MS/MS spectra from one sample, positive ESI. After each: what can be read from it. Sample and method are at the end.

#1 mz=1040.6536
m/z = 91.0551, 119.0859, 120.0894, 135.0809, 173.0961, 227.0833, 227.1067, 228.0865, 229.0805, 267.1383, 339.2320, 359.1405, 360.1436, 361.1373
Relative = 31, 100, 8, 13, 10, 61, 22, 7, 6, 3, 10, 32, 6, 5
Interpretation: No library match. Formula: undetermined. Low-mass fragments fit 119.0859 C9H11+, 91.0551 C7H7+. Elutes at 16.2 min.

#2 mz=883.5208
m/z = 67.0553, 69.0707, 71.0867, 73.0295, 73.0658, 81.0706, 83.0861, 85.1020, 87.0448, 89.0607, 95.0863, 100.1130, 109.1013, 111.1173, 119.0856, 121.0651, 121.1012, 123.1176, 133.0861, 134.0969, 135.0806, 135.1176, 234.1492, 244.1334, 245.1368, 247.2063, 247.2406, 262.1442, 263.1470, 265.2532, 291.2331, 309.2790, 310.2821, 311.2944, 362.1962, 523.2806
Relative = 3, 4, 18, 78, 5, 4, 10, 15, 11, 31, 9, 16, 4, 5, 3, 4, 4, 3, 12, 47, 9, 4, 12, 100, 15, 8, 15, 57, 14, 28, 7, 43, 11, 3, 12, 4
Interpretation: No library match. Formula: undetermined. Low-mass fragments fit 134.0969 C9H12N+, 100.1130 C6H14N+, 95.0863 C7H11+, 89.0607 C4H9O2+, 87.0448 C4H7O2+, 85.1020 C6H13+, 83.0861 C6H11+, 73.0295 C3H5O2+, 71.0867 C5H11+. Elutes at 16.3 min.

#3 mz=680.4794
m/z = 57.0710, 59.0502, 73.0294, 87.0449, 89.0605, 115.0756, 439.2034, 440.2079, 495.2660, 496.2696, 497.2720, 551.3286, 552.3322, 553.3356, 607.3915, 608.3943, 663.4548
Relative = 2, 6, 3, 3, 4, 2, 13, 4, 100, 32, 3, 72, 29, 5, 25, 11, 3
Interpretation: [M+NH4]+ of C42H63O4P, probably Tris(2,4-di-tert-butylphenyl)phosphate, CC(C)(C)c1ccc(OP(=O)(Oc2ccc(C(C)(C)C)cc2C(C)(C)C)Oc2ccc(C(C)(C)C)cc2C(C)(C)C)c(C(C)(C)C)c1. Class: Organic phosphoric acids and derivatives. Elutes at 16.2 min.
Chance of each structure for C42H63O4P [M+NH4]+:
Tris(2,4-di-tert-butylphenyl)phosphate, CC(C)(C)c1ccc(OP(=O)(Oc2ccc(C(C)(C)C)cc2C(C)(C)C)Oc2ccc(C(C)(C)C)cc2C(C)(C)C)c(C(C)(C)C)c1, p=0.78
none of these, p=0.22
Peak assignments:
59.0502: C3H7O+
439.2034: C26H32O4P+
495.2660: C30H40O4P+
551.3286: C34H48O4P+
607.3915: C38H56O4P+ (loss of C4H11N)

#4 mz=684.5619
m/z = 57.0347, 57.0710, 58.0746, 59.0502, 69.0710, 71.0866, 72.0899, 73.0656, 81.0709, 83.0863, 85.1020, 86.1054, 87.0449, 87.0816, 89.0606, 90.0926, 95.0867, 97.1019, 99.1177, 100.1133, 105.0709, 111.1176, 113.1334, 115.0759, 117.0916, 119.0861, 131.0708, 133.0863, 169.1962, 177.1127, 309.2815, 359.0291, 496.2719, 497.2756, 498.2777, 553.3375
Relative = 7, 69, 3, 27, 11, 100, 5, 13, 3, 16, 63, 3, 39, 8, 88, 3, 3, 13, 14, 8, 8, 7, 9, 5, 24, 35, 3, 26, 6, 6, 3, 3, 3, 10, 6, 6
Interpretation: Likely formula C36H74O10 ([M+NH4]+, ion C36H78NO10+). Class: Organooxygen compounds. Elutes at 16.3 min.
Chance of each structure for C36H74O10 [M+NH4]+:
CCCCCCCCCCCCOCC(C)OCC(C)OCC(C)OCC(C)OCC(C)OCC(C)OCCOCCOCCO, p=0.23
CCCCCCCCCCCCCCCCCCOCCOCCOCCOCCOCCOCCOCCOCCOCCO, p=0.06
CCCCCCCCCCCCCCOCC(C)OCC(C)OCC(C)OCC(C)OCCOCCOCCOCCOCCO, p=0.04
none of these, p=0.67
Peak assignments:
57.0710: C4H9+
59.0502: C3H7O+
69.0710: C5H9+
71.0866: C5H11+
73.0656: C4H9O+
83.0863: C6H11+
85.1020: C6H13+
87.0449: C4H7O2+
87.0816: C5H11O+
97.1019: C7H13+
99.1177: C7H15+
105.0709: C8H9+
111.1176: C8H15+
113.1334: C8H17+
115.0759: C6H11O2+
117.0916: C6H13O2+
119.0861: C9H11+
169.1962: C12H25+

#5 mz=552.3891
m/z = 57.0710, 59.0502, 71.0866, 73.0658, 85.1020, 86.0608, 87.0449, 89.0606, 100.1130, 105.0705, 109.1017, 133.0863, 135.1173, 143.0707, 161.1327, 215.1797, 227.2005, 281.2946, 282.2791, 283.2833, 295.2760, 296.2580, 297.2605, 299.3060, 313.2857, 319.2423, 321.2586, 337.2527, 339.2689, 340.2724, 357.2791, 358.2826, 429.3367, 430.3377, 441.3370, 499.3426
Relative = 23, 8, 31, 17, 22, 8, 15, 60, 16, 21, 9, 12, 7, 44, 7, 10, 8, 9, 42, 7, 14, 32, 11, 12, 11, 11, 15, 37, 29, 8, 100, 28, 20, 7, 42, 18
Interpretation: Tentative composition C31H54NO7+. Elutes at 16.3 min.
Peak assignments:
57.0710: C4H9+
59.0502: C3H7O+
71.0866: C5H11+
73.0658: C4H9O+
85.1020: C6H13+
87.0449: C4H7O2+
105.0705: C8H9+
109.1017: C8H13+
135.1173: C10H15+
143.0707: C7H11O3+
161.1327: C12H17+
215.1797: C16H23+
227.2005: C14H27O2+
282.2791: C18H36NO+
296.2580: C18H34NO2+
357.2791: C24H37O2+
429.3367: C28H45O3+
441.3370: C29H45O3+
499.3426: C31H47O5+ (loss of 2 H2O + NH3)

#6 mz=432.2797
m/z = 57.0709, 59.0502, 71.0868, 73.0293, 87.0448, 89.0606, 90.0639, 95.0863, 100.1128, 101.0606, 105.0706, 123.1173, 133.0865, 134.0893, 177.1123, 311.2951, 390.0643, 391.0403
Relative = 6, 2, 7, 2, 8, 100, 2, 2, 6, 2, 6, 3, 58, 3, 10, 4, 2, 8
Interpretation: [M+NH4]+ of C18H38O10; best candidate, uncertain: Nonaethylene glycol, OCCOCCOCCOCCOCCOCCOCCOCCOCCO. Class: Organooxygen compounds. Elutes at 16.2 min.
Chance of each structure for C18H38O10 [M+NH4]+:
Nonaethylene glycol, OCCOCCOCCOCCOCCOCCOCCOCCOCCO, p=0.66
none of these, p=0.34
Peak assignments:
57.0709: C4H9+
71.0868: C5H11+
87.0448: C4H7O2+
89.0606: C4H9O2+
105.0706: C8H9+
133.0865: C6H13O3+
177.1123: C8H17O4+

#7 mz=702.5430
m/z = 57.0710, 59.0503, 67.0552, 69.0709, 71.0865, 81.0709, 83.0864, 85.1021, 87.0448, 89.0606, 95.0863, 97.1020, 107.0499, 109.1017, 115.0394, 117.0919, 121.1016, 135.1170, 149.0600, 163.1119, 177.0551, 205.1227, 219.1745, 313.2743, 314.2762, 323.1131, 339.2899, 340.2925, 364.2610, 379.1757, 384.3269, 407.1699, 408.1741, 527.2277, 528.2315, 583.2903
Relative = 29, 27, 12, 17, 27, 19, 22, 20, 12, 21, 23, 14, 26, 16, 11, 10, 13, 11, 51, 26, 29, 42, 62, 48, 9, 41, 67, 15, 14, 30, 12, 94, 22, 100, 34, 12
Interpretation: Tentative composition C39H77NO7P+. Elutes at 16.3 min.
Peak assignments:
57.0710: C4H9+
59.0503: C3H7O+
67.0552: C5H7+
69.0709: C5H9+
71.0865: C5H11+
81.0709: C6H9+
83.0864: C6H11+
85.1021: C6H13+
87.0448: C4H7O2+
95.0863: C7H11+
97.1020: C7H13+
107.0499: C7H7O+
109.1017: C8H13+
115.0394: C5H7O3+
117.0919: C6H13O2+
121.1016: C9H13+
135.1170: C10H15+
149.0600: C9H9O2+
163.1119: C11H15O+
177.0551: C10H9O3+
205.1227: C13H17O2+
219.1745: C15H23O+
313.2743: C19H37O3+
339.2899: C21H39O3+
364.2610: C18H39NO4P+
384.3269: C26H42NO+

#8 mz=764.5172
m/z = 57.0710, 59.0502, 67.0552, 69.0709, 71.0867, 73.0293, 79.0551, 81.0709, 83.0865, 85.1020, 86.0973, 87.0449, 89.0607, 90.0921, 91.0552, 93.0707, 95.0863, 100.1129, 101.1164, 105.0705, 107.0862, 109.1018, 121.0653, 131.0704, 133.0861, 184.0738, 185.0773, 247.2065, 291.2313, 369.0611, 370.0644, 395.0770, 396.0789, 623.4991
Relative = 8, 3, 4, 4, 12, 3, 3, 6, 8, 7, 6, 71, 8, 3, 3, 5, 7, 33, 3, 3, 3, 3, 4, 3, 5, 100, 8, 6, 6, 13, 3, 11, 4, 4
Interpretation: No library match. Formula: undetermined. Low-mass fragments fit 100.1129 C6H14N+, 95.0863 C7H11+, 89.0607 C4H9O2+, 87.0449 C4H7O2+, 86.0973 C5H12N+, 85.1020 C6H13+, 83.0865 C6H11+, 81.0709 C6H9+, 71.0867 C5H11+, 57.0710 C4H9+. Elutes at 16.2 min.

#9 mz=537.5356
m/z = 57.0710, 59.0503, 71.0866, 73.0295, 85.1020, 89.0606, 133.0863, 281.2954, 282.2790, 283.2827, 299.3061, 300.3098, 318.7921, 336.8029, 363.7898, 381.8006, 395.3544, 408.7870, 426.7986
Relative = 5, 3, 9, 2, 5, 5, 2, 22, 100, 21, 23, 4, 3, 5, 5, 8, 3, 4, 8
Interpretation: [M+H]+ of C34H68N2O2; a weak lead is N-[2-(hexadecanoylamino)ethyl]hexadecanamide, CCCCCCCCCCCCCCCC(=O)NCCNC(=O)CCCCCCCCCCCCCCC or something close to it. Class: Fatty Acyls. Elutes at 16.3 min.
Chance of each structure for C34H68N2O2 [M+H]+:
N-[2-(hexadecanoylamino)ethyl]hexadecanamide, CCCCCCCCCCCCCCCC(=O)NCCNC(=O)CCCCCCCCCCCCCCC, p=0.64
none of these, p=0.36
Peak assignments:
57.0710: C4H9+
71.0866: C5H11+
85.1020: C6H13+
281.2954: C18H37N2+
282.2790: C18H36NO+
299.3061: C18H39N2O+

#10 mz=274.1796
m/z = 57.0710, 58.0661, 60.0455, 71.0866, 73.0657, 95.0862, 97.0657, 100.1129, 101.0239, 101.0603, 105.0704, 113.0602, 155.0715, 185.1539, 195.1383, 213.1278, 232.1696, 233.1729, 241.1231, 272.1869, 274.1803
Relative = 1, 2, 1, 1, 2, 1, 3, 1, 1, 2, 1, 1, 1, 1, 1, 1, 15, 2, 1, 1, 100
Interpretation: Likely formula C17H23NO2 ([M+H]+, ion C17H24NO2+). This scan alone may not settle the call. Elutes at 16.3 min.
Peak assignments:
57.0710: C4H9+
58.0661: C3H8N+
60.0455: C2H6NO+
71.0866: C5H11+
73.0657: C4H9O+
97.0657: C6H9O+
100.1129: C6H14N+
101.0603: C5H9O2+
113.0602: C6H9O2+
185.1539: C11H21O2+ (loss of C6H3N)
213.1278: C15H17O+ (loss of C2H7NO)
232.1696: C15H22NO+ (loss of C2H2O)
274.1803: precursor

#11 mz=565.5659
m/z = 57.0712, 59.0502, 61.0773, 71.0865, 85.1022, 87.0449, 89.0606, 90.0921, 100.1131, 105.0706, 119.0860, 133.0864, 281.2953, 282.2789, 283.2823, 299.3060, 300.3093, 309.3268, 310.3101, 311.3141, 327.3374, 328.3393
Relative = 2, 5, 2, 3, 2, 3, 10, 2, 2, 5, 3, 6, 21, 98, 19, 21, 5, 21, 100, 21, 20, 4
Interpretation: Likely N-[2-(hexadecanoylamino)ethyl]octadecanamide, CCCCCCCCCCCCCCCCCC(=O)NCCNC(=O)CCCCCCCCCCCCCCC or a close isomer (C36H72N2O2, [M+H]+). Class: Fatty Acyls. Elutes at 16.3 min.
Chance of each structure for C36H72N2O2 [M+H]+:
N-[2-(hexadecanoylamino)ethyl]octadecanamide, CCCCCCCCCCCCCCCCCC(=O)NCCNC(=O)CCCCCCCCCCCCCCC, p=0.73
none of these, p=0.27
Peak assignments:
59.0502: C3H7O+
105.0706: C8H9+
281.2953: C18H37N2+
282.2789: C18H36NO+
299.3060: C18H39N2O+
309.3268: C20H41N2+
310.3101: C20H40NO+
327.3374: C20H43N2O+

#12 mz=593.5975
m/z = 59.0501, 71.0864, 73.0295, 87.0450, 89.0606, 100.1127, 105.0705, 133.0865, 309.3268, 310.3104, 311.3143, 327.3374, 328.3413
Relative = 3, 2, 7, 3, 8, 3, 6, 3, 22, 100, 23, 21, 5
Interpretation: Likely CCCCCCCCCCCCCCCCCC(=O)NCCNC(=O)CCCCCCCCCCCCCCCCC or a close isomer (C38H76N2O2, [M+H]+). Elutes at 16.2 min.
Chance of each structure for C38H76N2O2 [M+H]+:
CCCCCCCCCCCCCCCCCC(=O)NCCNC(=O)CCCCCCCCCCCCCCCCC, p=0.74
none of these, p=0.26
Peak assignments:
73.0295: C3H5O2+
105.0705: C8H9+
309.3268: C20H41N2+
310.3104: C20H40NO+
327.3374: C20H43N2O+

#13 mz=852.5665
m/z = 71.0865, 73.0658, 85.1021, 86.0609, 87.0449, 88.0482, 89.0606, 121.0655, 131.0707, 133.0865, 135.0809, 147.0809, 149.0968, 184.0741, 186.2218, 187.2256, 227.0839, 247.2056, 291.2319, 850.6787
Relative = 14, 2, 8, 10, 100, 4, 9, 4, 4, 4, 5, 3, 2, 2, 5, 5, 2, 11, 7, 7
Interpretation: Likely formula C43H78O15 ([M+NH4]+, ion C43H82NO15+). This scan alone may not settle the call. Elutes at 16.2 min.
Chance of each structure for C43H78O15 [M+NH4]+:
CCCCCCCCCc1ccc(OCCOCCOCCOCCOCCOCCOCCOCCOCCOCCOCCOCCOCCOC(C)=O)cc1 (in silico), p=0.15
CCCCCCCCCc1ccc(OCCOCCOCCOCCOCCOCCOCCOCCOCCOCCOCCOCCOCCC(=O)OC)cc1, p=0.03
none of these, p=0.82
Peak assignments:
71.0865: C5H11+
85.1021: C6H13+
87.0449: C4H7O2+
89.0606: C4H9O2+
131.0707: C6H11O3+
135.0809: C9H11O+
186.2218: C12H28N+
247.2056: C17H27O+
291.2319: C19H31O2+

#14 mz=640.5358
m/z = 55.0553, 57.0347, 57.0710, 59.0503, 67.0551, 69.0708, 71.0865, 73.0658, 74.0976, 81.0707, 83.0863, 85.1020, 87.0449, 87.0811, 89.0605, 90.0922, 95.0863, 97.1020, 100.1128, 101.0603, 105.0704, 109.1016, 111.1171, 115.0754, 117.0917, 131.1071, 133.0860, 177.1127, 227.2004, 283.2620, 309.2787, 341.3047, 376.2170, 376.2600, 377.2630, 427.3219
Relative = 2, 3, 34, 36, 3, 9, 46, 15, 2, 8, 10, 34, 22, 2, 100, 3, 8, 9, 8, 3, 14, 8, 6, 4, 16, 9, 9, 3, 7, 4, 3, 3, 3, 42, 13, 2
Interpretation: Likely formula C34H70O9 ([M+NH4]+, ion C34H74NO9+). Elutes at 16.3 min.
Chance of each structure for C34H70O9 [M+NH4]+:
CCCCCCCCCCCCCCCCCCOCCOCCOCCOCCOCCOCCOCCOCCO, p=0.07
CCCCCCCCCCCCCOCC(C)OCC(C)OCC(C)OCC(C)OCC(C)OCCOCCOCCO, p=0.05
CCCCCCCCCCCCCCOCC(C)OCC(C)OCC(C)OCC(C)OCCOCCOCCOCCO, p=0.04
CCCCCCCCCCCCOCC(C)OCC(C)OCC(C)OCC(C)OCC(C)OCC(C)OCCOCCO, p=0.04
none of these, p=0.80
Peak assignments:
57.0710: C4H9+
59.0503: C3H7O+
69.0708: C5H9+
71.0865: C5H11+
73.0658: C4H9O+
81.0707: C6H9+
83.0863: C6H11+
85.1020: C6H13+
87.0449: C4H7O2+
95.0863: C7H11+
97.1020: C7H13+
105.0704: C8H9+
109.1016: C8H13+
111.1171: C8H15+
117.0917: C6H13O2+
131.1071: C7H15O2+
227.2004: C14H27O2+

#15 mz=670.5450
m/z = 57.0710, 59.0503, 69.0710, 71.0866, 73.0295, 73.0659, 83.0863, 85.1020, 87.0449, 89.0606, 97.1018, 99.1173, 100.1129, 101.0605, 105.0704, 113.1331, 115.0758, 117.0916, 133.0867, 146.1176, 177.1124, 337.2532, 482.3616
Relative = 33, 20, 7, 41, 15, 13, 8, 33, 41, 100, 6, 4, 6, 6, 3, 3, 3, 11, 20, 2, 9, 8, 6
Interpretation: Likely formula C35H72O10 ([M+NH4]+, ion C35H76NO10+). Class: Organooxygen compounds. Elutes at 16.2 min.
Chance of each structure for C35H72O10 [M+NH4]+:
CCCCCCCCCCCCOCC(C)OCC(C)OCC(C)OCC(C)OCC(C)OCCOCCOCCOCCO, p=0.07
CCCCCCCCCCCCOCCOCCOCCOCCOCCOCCOCCOCCOCCOCCCCC, p=0.07
CCCCCCCCCCCCOCCOCCOCCOCCOC(C)COC(C)COC(C)COC(C)COC(C)CO, p=0.05
CCCCCCCCCCCCOCCOCCOCCOCCOCCOCCOCCOCCOCCOCC(C)CC, p=0.05
none of these, p=0.76
Peak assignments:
57.0710: C4H9+
59.0503: C3H7O+
69.0710: C5H9+
71.0866: C5H11+
73.0295: C3H5O2+
73.0659: C4H9O+
83.0863: C6H11+
85.1020: C6H13+
87.0449: C4H7O2+
97.1018: C7H13+
101.0605: C5H9O2+
117.0916: C6H13O2+
337.2532: C24H33O+

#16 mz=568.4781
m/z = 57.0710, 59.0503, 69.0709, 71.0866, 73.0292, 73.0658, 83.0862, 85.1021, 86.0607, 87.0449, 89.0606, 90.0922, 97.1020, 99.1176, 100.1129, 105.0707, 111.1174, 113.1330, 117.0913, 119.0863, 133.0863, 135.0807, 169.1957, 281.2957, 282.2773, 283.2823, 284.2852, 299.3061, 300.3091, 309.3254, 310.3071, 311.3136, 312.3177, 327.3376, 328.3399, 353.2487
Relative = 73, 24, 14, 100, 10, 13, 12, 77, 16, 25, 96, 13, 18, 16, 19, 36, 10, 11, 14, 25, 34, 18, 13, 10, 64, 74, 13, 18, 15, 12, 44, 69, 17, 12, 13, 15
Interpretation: [M+NH4]+ of C30H62O8; a weak lead is CCCCCCCCCCCCCCCCOCCOCCOCCOCCOCCOCCOCCO or something close to it. Class: Organooxygen compounds. Elutes at 16.2 min.
Chance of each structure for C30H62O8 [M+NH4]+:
CCCCCCCCCCCCCCCCOCCOCCOCCOCCOCCOCCOCCO, p=0.18
CCCCCCCCCCCCOCC(C)OCC(C)OCC(C)OCC(C)OCCOCCOCCO, p=0.08
CCCCCCCCCCCCCCOCC(C)OCC(C)OCCOCCOCCOCCOCCO, p=0.04
CCCCCCCCCCCCCCCOCC(C)OCCOCCOCCOCCOCCOCCO, p=0.03
none of these, p=0.67
Peak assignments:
57.0710: C4H9+
59.0503: C3H7O+
69.0709: C5H9+
71.0866: C5H11+
73.0292: C3H5O2+
73.0658: C4H9O+
83.0862: C6H11+
85.1021: C6H13+
87.0449: C4H7O2+
97.1020: C7H13+
99.1176: C7H15+
105.0707: C8H9+
111.1174: C8H15+
113.1330: C8H17+
117.0913: C6H13O2+
119.0863: C9H11+
135.0807: C9H11O+
169.1957: C12H25+

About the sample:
Organism: Fusarium fujikuroi
MS platform: Q Exactive
Material: culture extract
Medium: low-nitrogen ICI medium (6 mM NH4NO3)
Treatment: unconditioned medium control
Project: Fusarium
